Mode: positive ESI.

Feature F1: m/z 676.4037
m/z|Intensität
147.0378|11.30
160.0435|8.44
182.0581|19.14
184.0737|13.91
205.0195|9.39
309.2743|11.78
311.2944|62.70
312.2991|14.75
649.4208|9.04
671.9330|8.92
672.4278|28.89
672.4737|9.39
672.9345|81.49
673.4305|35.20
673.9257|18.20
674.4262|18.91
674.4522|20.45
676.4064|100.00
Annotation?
Formula: undetermined. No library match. Eluted at 459 s.
